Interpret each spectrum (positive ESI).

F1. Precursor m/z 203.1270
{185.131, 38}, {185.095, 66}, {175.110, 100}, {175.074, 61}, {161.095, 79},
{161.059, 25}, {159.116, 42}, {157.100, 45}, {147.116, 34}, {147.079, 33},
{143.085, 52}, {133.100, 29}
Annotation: The ion is C10H19O4+. May be an in-source fragment. Eluted at 485 s.

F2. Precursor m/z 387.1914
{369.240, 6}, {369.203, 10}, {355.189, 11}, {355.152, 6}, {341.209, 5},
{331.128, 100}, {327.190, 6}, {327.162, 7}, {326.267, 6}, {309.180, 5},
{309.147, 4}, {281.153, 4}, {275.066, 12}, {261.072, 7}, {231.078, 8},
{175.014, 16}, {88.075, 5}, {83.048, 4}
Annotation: Tentative composition C21H27N2O5+. This scan alone may not settle the call. Eluted at 507 s.

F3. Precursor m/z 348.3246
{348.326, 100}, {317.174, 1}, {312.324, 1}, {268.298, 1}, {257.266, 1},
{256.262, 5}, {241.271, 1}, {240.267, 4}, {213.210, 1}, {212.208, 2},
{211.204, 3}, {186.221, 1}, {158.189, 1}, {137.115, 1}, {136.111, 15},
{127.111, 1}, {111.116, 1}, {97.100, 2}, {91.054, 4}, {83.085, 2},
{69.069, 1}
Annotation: Candidate ion formulas, none certain: C23H42NO+, score 0.84. Top candidate: [M+H]+ of C23H41NO. If C23H42NO+: fragments: 268.298 C18H38N+, 256.262 C16H34NO+, 240.267 C16H34N+, 211.204 C14H27O+, 186.221 C12H28N+, 158.189 C10H24N+, 136.111 C9H14N+, 127.111 C8H15O+, 111.116 C8H15+, 97.100 C7H13+, 91.054 C7H7+, 83.085 C6H11+, 69.069 C5H9+. Eluted at 508 s.

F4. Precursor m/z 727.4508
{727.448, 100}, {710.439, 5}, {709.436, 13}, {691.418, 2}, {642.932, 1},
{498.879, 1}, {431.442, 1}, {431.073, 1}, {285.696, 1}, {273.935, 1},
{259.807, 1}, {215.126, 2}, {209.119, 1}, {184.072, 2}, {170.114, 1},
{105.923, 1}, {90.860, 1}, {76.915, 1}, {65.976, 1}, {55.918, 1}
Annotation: Ion C41H63N2O9+, likely [M+H]+ of C41H62N2O9; structure open. This scan alone may not settle the call. (p = 0.71). Eluted at 468 s.
Annotated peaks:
  184.072 C9H12O4+•
  215.126 C11H19O4+
  709.436 C41H61N2O8+
  727.448 C41H63N2O9+ precursor

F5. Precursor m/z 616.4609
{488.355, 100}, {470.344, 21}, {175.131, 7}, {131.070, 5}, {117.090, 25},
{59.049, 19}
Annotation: The ion is C30H66NO11+. This scan alone may not settle the call. Eluted at 495 s.

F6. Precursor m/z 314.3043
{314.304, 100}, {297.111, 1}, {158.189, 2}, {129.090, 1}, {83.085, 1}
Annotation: The ion is C19H40NO2+. (p = 0.99). Eluted at 475 s.
Possible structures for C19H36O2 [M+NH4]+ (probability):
  dodecyl cyclohexanecarboxylate, CCCCCCCCCCCCOC(=O)C1CCCCC1 (0.23)
  something else (0.77)
Annotated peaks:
  83.085 C6H11+
  129.090 C7H13O2+
  158.189 C10H24N+
  314.304 C19H40NO2+ precursor

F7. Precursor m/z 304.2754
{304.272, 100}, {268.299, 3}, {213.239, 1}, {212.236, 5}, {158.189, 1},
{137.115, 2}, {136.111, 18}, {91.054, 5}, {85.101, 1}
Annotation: Candidate ion formulas, none certain: C18H39ClN+, score 0.11. Neutral losses: HCl to 268.299. Low-mass fragments fit 136.111 C9H14N+, 91.054 C7H7+. Eluted at 512 s.

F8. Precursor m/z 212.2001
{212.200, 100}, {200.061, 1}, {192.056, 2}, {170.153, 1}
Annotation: Tentative composition C13H26NO+. Eluted at 489 s.

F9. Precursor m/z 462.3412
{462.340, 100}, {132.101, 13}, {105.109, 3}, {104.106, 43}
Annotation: Tentatively LDGCC 14:0, CCCCCCCCCCCCCC(=O)OCC(O)COC(OCC[N+](C)(C)C)C(=O)[O-] or a related isomer (C24H47NO7, [M+H]+). (p = 0.63). Eluted at 522 s.
Possible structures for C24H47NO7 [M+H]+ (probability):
  LDGCC 14:0, CCCCCCCCCCCCCC(=O)OCC(O)COC(OCC[N+](C)(C)C)C(=O)[O-] (0.63)
  something else (0.37)
Annotated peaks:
  104.106 C5H14NO+
  132.101 C6H14NO2+
  462.340 C24H48NO7+ precursor

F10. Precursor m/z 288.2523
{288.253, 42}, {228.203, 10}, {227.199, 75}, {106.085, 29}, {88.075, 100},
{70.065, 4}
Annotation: Tentatively Lauryl diethanolamide, CCCCCCCCCCCC(=O)N(CCO)CCO or a related isomer (C16H33NO3, [M+H]+). Likely class: Fatty Acyls. (p = 0.61). Eluted at 469 s.
Possible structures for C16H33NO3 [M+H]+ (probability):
  Lauryl diethanolamide, CCCCCCCCCCCC(=O)N(CCO)CCO (0.61)
  2-(2-hydroxyethylamino)ethyl dodecanoate, CCCCCCCCCCCC(=O)OCCNCCO (0.06)
  something else (0.33)
Annotated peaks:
  70.065 C4H8N+
  88.075 C4H10NO+
  106.085 C4H12NO2+
  227.199 C14H27O2+
  288.253 C16H34NO3+ precursor

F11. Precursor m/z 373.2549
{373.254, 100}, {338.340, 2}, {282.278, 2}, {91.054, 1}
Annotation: The ion is C18H38NaO6+. This ion alone may not settle the call. Eluted at 513 s.

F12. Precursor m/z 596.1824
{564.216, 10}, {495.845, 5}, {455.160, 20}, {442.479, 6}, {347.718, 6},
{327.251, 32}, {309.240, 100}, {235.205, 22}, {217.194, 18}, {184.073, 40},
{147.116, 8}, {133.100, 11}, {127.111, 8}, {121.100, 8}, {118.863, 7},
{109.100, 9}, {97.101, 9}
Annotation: Low-mass fragments fit 147.116 C11H15+, 133.100 C10H13+, 127.111 C8H15O+, 121.100 C9H13+, 109.100 C8H13+, 97.101 C7H13+. Eluted at 478 s.

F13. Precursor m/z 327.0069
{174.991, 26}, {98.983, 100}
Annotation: Tentative composition C9H19Cl3O4P+. Likely class: Organic phosphoric acids and derivatives. (p = 0.88). Eluted at 489 s.
Possible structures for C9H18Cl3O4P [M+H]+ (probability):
  Tris(1-chloro-2-propyl)phosphate, CC(CCl)OP(=O)(OC(C)CCl)OC(C)CCl (0.30)
  Tris(2-chloropropyl) phosphate, CC(Cl)COP(=O)(OCC(C)Cl)OCC(C)Cl (0.04)
  something else (0.66)

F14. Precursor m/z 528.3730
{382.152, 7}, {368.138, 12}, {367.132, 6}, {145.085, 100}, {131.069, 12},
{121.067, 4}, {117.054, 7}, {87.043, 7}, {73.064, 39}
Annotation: Ion C25H54NO10+, likely [M+NH4]+ of C25H50O10; structure open. (p = 0.80). Eluted at 502 s.
Annotated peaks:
  73.064 C4H9O+
  87.043 C4H7O2+
  117.054 C5H9O3+
  131.069 C6H11O3+
  145.085 C7H13O3+

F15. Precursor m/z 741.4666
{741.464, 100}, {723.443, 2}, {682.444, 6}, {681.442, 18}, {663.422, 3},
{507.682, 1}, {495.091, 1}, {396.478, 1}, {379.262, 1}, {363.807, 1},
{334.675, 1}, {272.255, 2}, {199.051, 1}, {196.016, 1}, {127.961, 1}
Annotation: Tentative composition C45H66NaO7+. This scan alone may not settle the call. (p = 0.77). Eluted at 474 s.
Annotated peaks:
  379.262 C26H35O2+
  663.422 C41H59O7+
  681.442 C43H62NaO5+
  741.464 C45H66NaO7+ precursor

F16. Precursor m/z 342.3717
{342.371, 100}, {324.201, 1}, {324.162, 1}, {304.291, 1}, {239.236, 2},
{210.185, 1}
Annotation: The ion is C22H48NO+. This scan alone may not settle the call. Eluted at 511 s.

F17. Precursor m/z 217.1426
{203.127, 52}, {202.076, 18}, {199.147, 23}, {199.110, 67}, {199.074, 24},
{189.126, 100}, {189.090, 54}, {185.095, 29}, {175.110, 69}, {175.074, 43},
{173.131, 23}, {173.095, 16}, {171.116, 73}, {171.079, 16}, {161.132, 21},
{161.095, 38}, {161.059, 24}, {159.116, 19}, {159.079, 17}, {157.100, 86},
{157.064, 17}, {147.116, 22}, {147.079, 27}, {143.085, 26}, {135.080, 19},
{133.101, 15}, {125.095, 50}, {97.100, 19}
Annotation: Ion C11H21O4+, likely [M+H]+ of C11H20O4; structure open. Eluted at 484 s.

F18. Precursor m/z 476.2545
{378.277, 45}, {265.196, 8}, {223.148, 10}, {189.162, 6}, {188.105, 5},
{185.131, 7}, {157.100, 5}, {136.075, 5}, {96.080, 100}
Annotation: Neutral losses: H3PO4 to 378.277. Low-mass fragments fit 96.080 C6H10N+. Eluted at 506 s.

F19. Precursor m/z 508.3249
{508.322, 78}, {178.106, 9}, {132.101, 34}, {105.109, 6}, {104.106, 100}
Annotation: Likely CCC=CCC=CCC=CCC=CCC=CCC(=O)OCC(O)COC(OCC[N+](C)(C)C)C(=O)[O-] or a close isomer (C28H45NO7, [M+H]+). (p = 0.71). Eluted at 491 s.
Possible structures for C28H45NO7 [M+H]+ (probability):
  CCC=CCC=CCC=CCC=CCC=CCC(=O)OCC(O)COC(OCC[N+](C)(C)C)C(=O)[O-] (0.71)
  something else (0.29)
Annotated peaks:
  104.106 C5H14NO+
  132.101 C6H14NO2+
  178.106 C7H16NO4+
  508.322 C28H46NO7+ precursor

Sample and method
Source given for the study: environmental samples
Instrument: LTQ Orbitrap Elite
Material: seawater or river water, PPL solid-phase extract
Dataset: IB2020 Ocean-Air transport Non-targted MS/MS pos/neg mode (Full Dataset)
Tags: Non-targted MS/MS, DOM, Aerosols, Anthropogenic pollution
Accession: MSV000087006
